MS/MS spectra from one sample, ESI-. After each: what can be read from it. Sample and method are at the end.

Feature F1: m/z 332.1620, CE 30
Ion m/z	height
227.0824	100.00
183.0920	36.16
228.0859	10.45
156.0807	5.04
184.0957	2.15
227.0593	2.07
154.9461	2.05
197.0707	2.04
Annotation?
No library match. Candidate ion formulas, none certain: C15H27NO5P- (84% of fragment height); C17H22N3O4- (84% of fragment height). The first would be C15H28NO5P as [M-H]-. Under C15H27NO5P-: peaks explained: 227.0824 C11H16O3P-, 156.0807 C11H10N-. RT = 432 s

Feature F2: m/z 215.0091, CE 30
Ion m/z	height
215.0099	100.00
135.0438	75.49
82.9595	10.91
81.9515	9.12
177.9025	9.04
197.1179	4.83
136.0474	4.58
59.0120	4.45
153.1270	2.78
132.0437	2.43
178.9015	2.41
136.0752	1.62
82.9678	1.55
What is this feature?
Likely inorganic or metal-containing ion. A better scan would help confirm this. Confidence 0.78. The spectrum may be mixed. RT = 425 s

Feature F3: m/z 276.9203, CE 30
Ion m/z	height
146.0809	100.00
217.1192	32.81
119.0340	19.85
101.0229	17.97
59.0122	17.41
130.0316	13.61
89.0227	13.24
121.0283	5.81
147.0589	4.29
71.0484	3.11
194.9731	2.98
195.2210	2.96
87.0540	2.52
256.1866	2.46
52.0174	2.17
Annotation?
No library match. No confident formula. Low-mass fragments fit 59.0122 C2H3O2-. RT = 424 s

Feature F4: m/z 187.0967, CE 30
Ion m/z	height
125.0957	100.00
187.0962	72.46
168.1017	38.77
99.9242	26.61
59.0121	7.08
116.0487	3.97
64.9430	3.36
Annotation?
Tentatively Azelaic acid, O=C(O)CCCCCCCC(=O)O (C9H16O4, [M-H]-). Confidence 0.53. RT = 427 s.
Chance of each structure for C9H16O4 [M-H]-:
  Azelaic acid, O=C(O)CCCCCCCC(=O)O (53%)
  3-ethylheptanedioic acid, CCC(CCCC(=O)O)CC(=O)O (6%)
  3,4-dimethylheptanedioic acid, CC(CCC(=O)O)C(C)CC(=O)O (5%)
  other (36%)
Peaks:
  187.0962: C9H15O4- precursor
  125.0957: C8H13O-
  59.0121: C2H3O2-

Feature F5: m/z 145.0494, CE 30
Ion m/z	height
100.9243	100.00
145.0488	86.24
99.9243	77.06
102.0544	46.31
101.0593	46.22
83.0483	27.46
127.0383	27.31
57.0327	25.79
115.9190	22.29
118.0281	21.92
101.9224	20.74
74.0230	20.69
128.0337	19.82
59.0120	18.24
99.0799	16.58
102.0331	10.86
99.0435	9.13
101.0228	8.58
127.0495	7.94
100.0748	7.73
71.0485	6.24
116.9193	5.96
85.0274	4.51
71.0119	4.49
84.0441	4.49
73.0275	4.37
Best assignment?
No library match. No confident formula. Mass differences fit CO2 to 101.0593. Low-mass fragments fit 74.0230 C2H4NO2-, 59.0120 C2H3O2-, 57.0327 C3H5O-. Commonly read as 74.0230 (glycinate), though other structures fit. The spectrum may be mixed. RT = 426 s

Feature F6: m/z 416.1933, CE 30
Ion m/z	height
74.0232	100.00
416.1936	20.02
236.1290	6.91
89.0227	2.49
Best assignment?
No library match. Candidate ion formulas, none certain: C19H30NO9- (87% of fragment height). Low-mass fragments fit 74.0232 C2H4NO2-. Commonly read as 74.0232 (glycinate), though other structures fit. RT = 422 s

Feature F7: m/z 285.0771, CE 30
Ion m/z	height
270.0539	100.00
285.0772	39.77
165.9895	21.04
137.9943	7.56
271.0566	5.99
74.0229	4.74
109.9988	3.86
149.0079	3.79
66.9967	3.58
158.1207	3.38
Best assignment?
Likely iron adduct ion: FeC13H20NONa-. Confidence 0.64. RT = 432 s

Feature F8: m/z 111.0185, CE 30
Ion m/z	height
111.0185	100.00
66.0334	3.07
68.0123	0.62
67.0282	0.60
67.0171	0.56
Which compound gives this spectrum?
C4H3N2O2-; most likely C4H4N2O2 as [M-H]-. No structure assigned. RT = 425 s

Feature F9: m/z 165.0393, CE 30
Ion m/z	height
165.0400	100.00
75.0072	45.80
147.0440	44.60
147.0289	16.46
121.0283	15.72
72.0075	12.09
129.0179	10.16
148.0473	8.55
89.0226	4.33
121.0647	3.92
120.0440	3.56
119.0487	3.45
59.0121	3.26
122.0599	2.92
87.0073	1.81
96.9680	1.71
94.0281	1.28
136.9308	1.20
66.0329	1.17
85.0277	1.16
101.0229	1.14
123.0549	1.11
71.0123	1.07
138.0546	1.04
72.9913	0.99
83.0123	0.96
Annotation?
The ion is C5H9O6-. RT = 429 s

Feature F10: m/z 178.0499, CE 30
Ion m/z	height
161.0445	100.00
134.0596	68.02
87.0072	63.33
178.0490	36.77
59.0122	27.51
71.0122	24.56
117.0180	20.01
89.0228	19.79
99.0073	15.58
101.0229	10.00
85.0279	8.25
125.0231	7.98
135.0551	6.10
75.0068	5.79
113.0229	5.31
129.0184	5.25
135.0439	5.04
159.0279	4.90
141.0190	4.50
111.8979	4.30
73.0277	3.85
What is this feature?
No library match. No confident formula. Mass differences fit CO2 to 134.0596. Low-mass fragments fit 71.0122 C3H3O2-, 59.0122 C2H3O2-. RT = 427 s

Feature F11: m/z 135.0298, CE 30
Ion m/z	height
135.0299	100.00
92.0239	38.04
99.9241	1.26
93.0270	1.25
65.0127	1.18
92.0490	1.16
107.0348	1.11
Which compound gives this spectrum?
The ion is C5H3N4O-. A better scan would help confirm this. Confidence 0.90. RT = 429 s.
Peaks:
  135.0299: C5H3N4O- precursor
  92.0239: C4H2N3-

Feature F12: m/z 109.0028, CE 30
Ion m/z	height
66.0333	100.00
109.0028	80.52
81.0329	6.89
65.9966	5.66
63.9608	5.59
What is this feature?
Best ion formula, uncertain: C4HN2O2-. Possibly formed in the source. RT = 428 s

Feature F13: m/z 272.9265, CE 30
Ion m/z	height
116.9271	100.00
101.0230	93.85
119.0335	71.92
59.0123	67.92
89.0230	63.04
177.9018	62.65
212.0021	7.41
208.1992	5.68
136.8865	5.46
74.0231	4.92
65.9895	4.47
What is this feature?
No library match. No confident formula. Low-mass fragments fit 59.0123 C2H3O2-. RT = 423 s

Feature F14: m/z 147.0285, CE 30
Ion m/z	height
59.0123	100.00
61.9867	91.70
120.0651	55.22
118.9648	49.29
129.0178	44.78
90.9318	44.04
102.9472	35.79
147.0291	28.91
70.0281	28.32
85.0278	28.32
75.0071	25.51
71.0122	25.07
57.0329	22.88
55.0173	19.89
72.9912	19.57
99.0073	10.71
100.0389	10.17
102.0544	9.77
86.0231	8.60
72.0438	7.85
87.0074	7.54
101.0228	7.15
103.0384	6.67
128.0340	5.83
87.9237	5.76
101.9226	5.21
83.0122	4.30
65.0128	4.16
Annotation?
Best ion formula, uncertain: C5H7O5-. A better scan would help confirm this. The spectrum may be mixed. RT = 426 s

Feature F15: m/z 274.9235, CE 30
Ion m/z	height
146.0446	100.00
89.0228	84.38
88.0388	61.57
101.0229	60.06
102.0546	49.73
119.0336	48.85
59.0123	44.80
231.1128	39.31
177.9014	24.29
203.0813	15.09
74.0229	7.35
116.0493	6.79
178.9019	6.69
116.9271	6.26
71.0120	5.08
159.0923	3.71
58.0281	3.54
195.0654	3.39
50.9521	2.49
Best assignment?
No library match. No confident formula. Low-mass fragments fit 74.0229 C2H4NO2-, 71.0120 C3H3O2-, 59.0123 C2H3O2-. RT = 423 s

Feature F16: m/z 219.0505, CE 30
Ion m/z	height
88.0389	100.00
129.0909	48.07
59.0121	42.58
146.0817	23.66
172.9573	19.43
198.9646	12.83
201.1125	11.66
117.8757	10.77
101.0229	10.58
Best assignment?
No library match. No confident formula. Low-mass fragments fit 88.0389 C3H6NO2-, 59.0121 C2H3O2-. RT = 423 s

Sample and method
Organism: Mus musculus
MS platform: Thermo Q Exactive Orbitrap
Study design: Mice underwent unilateral renal ischemia-reperfusion (UIR) or sham surgery, then received FG4592 or vehicle daily for 18 days. Kidney metabolomes at day 21 were compared to study the AKI to CKD transition and the effect of FG4592.
Sample metadata: treatment: unilateral ischemia-reperfusion (UIR); strain: C57BL/6; time: day 21 after surgery; method: negative mode; material: kidney
Study: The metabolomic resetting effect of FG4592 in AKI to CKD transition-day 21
